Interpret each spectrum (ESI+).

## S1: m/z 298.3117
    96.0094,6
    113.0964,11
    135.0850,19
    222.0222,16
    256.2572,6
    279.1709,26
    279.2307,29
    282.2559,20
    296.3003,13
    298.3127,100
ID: Ion formula probably C19H40NO+. A better scan would help confirm this. It comes off at 8.3 min.

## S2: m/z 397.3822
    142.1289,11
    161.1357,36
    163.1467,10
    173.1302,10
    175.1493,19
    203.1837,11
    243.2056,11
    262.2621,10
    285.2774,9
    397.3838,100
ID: Ion formula probably C29H49+. A better scan would help confirm this. It comes off at 8.4 min.

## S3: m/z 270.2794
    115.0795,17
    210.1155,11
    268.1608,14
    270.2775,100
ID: Ion formula probably C17H36NO+. A better scan would help confirm this. It comes off at 8.3 min.

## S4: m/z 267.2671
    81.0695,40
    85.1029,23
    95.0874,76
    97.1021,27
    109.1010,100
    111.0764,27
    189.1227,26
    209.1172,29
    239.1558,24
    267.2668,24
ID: The ion is C18H35O+. Some main peaks are unassigned, so the spectrum may be mixed. It comes off at 8.2 min.

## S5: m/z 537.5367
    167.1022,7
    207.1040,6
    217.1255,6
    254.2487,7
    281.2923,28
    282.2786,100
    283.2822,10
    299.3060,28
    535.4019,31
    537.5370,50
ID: Likely formula C34H68N2O2 ([M+H]+, ion C34H69N2O2+). A better scan would help confirm this. It comes off at 8.4 min.
Assigned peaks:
- 254.2487 = C16H32NO+
- 282.2786 = C18H36NO+
- 299.3060 = C18H39N2O+
- 537.5370 = precursor
Chance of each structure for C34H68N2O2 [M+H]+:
- N-[2-(hexadecanoylamino)ethyl]hexadecanamide, CCCCCCCCCCCCCCCC(=O)NCCNC(=O)CCCCCCCCCCCCCCC 21%
- 2-hexyl-N-[2-(2-hexyldecanoylamino)ethyl]decanamide, CCCCCCCCC(CCCCCC)C(=O)NCCNC(=O)C(CCCCCC)CCCCCCCC 3%
- other 76%

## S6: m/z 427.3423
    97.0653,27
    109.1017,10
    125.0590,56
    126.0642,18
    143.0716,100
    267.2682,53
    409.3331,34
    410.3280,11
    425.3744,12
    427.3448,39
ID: Ion formula probably C25H47O5+. A better scan would help confirm this. It comes off at 8.3 min.
Assigned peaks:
- 97.0653 = C6H9O+
- 109.1017 = C8H13+
- 125.0590 = C7H9O2+
- 267.2682 = C18H35O+
- 409.3331 = C25H45O4+ loss of H2O
- 427.3448 = precursor

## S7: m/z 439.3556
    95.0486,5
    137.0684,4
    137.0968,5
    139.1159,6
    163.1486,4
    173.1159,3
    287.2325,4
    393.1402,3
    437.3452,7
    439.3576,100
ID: Ion formula probably C30H47O2+. It comes off at 8.3 min.

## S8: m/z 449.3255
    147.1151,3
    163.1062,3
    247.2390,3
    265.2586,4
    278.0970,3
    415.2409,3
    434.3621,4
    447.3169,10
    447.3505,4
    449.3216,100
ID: Ion formula probably C27H45O5+. It comes off at 8.3 min.

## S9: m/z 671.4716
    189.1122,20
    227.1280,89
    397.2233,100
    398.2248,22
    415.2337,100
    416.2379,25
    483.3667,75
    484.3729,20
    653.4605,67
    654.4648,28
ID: Ion formula probably C37H67O10+. It comes off at 8.2 min.
Assigned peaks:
- 189.1122 = C9H17O4+
- 227.1280 = C12H19O4+
- 397.2233 = C21H33O7+
- 415.2337 = C21H35O8+
- 483.3667 = C28H51O6+
- 653.4605 = C37H65O9+ loss of H2O

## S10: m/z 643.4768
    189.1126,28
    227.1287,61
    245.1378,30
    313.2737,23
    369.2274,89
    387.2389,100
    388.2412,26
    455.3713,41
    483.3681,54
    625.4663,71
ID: Ion formula probably C36H67O9+. It comes off at 8.3 min.
Assigned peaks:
- 189.1126 = C9H17O4+
- 227.1287 = C12H19O4+
- 245.1378 = C12H21O5+
- 313.2737 = C19H37O3+
- 369.2274 = C20H33O6+
- 387.2389 = C20H35O7+
- 455.3713 = C27H51O5+
- 483.3681 = C28H51O6+
- 625.4663 = C36H65O8+ loss of H2O

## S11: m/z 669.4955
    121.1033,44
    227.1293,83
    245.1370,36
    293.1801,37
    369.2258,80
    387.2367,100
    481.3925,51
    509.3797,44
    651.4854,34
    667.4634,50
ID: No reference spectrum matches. No confident formula. Losses from the precursor: H2O to 651.4854. It comes off at 8.4 min.

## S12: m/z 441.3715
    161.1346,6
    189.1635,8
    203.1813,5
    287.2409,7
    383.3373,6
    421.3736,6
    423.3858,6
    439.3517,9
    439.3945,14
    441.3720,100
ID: Ion formula probably C30H49O2+. It comes off at 8.2 min.

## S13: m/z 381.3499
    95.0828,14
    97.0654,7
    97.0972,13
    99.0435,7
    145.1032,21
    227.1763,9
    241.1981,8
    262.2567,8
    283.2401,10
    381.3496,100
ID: Ion formula probably C28H45+. A better scan would help confirm this. It comes off at 8.2 min.

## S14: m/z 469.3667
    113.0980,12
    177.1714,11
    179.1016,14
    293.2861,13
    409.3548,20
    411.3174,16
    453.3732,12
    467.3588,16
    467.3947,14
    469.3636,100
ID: Ion formula probably C31H49O3+. It comes off at 8.2 min.

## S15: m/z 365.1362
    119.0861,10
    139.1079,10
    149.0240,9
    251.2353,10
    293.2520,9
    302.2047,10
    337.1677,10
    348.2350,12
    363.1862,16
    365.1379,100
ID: Ion formula probably C20H22NaO5+. A better scan would help confirm this. It comes off at 8.2 min.

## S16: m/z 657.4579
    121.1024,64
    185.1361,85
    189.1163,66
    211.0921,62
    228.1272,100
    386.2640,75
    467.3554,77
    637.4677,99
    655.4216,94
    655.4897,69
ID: Ion formula probably C36H65O10+. A better scan would help confirm this. Some main peaks are unassigned, so the spectrum may be mixed. It comes off at 8.2 min.

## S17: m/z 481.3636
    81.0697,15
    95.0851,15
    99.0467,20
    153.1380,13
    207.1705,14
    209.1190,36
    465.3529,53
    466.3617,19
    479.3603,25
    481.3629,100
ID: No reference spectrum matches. No confident formula. By mass alone: 153.1380 C9H17N2+, 95.0851 C7H11+, 81.0697 C6H9+. It comes off at 8.2 min.

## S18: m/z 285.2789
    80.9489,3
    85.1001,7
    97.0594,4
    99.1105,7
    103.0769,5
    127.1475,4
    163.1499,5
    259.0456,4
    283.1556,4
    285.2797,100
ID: Likely formula C18H36O2 ([M+H]+, ion C18H37O2+). It comes off at 8.2 min.

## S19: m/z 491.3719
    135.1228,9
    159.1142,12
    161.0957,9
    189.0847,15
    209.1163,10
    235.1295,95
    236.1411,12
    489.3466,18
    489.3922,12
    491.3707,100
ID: Ion formula probably C30H51O5+. A better scan would help confirm this. Some main peaks are unassigned, so the spectrum may be mixed. It comes off at 8.4 min.

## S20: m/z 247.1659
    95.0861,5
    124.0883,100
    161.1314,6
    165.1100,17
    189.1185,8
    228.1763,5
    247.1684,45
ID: The ion is C12H19N6+. A better scan would help confirm this. It comes off at 8.2 min.

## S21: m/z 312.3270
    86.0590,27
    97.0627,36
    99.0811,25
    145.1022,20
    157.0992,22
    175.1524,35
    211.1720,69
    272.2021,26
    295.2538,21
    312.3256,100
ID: Ion formula probably C20H42NO+. A better scan would help confirm this. Some main peaks are unassigned, so the spectrum may be mixed. It comes off at 8.4 min.

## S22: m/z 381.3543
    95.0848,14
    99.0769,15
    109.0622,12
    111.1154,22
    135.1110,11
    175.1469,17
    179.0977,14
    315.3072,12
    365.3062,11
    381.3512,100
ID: Ion formula probably C28H45+. A better scan would help confirm this. It comes off at 8.2 min.

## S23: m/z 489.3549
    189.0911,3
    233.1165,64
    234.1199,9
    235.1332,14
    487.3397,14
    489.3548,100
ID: Likely formula C28H50O5 ([M+Na]+, ion C28H50NaO5+). It comes off at 8.4 min.
Assigned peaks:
- 189.0911 = C12H13O2+
- 233.1165 = C14H17O3+
- 235.1332 = C14H19O3+
- 489.3548 = precursor

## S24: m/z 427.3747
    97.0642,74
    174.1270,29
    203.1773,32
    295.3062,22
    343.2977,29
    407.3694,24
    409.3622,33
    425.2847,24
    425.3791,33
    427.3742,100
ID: Ion formula probably C26H51O4+. A better scan would help confirm this. It comes off at 8.4 min.

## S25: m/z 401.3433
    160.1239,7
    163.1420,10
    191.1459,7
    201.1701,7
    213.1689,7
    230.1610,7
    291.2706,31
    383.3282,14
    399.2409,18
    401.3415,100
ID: The ion is C27H45O2+. A better scan would help confirm this. It comes off at 8.2 min.

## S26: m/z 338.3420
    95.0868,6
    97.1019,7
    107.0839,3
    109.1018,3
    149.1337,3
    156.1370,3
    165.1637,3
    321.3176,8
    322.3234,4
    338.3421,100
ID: Ion formula probably C22H44NO+. A better scan would help confirm this. It comes off at 8.4 min.

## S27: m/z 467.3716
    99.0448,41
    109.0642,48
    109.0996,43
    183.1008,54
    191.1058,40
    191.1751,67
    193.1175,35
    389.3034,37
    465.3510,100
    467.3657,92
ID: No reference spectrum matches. No confident formula. By mass alone: 99.0448 C5H7O2+. It comes off at 8.2 min.

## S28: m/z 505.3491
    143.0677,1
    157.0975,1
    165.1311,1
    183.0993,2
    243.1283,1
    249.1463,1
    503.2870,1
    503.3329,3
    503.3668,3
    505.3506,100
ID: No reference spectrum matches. No confident formula. It comes off at 8.2 min.

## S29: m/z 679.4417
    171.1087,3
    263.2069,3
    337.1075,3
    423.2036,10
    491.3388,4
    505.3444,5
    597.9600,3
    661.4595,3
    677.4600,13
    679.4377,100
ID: Ion formula probably C36H64NaO10+. Another ion of the same compound would help confirm this. It comes off at 8.1 min.

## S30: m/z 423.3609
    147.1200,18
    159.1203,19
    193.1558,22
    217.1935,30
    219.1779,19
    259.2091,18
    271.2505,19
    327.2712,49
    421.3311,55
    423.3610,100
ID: Ion formula probably C30H47O+. It comes off at 8.4 min.

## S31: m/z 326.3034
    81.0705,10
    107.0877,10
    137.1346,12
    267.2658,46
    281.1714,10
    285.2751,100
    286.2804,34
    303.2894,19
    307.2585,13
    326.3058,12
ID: Ion formula probably C20H40NO2+. Some main peaks are unassigned, so the spectrum may be mixed. It comes off at 8.2 min.

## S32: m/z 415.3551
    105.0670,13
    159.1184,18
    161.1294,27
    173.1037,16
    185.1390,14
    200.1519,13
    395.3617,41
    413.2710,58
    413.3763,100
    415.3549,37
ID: Ion formula probably C28H47O2+. A better scan would help confirm this. Some main peaks are unassigned, so the spectrum may be mixed. It comes off at 8.4 min.

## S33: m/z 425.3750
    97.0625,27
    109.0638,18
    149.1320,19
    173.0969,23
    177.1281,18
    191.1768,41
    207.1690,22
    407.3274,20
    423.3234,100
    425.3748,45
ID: Ion formula probably C30H49O+. A better scan would help confirm this. Some main peaks are unassigned, so the spectrum may be mixed. It comes off at 8.2 min.

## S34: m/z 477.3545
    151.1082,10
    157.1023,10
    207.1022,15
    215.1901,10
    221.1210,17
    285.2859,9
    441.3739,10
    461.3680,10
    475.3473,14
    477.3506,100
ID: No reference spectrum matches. No confident formula. By mass alone: 157.1023 C12H13+. It comes off at 8.3 min.

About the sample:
Instrument: maXis
Run type: blank
Title: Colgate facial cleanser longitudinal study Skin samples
